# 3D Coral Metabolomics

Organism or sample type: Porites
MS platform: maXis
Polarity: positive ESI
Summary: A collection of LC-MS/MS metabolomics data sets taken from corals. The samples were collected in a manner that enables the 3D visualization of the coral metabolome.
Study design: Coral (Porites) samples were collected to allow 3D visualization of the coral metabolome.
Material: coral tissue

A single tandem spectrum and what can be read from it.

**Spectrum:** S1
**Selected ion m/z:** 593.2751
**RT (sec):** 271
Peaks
593.278=360 <precursor>
530.134=112
517.246=99
514.320=208
513.319=1000 <C29H46NaO6+ loss of SO3>
497.310=235
496.309=387
495.305=714 <C29H44NaO5+ loss of H2O4S>
485.159=102
477.297=272 <C26H46NaO4S+>
456.323=109
408.163=97
394.935=104
378.912=99
353.097=100
337.108=175 <C15H22NaO5S+>
241.117=116
232.166=104
223.120=106
219.053=121
203.178=102
179.137=119
173.090=104
171.129=102
125.921=112
121.086=107 <C5H13O3+>
119.074=104
86.017=130
Annotation: Tentative composition C29H46NaO9S+. (p = 0.79)
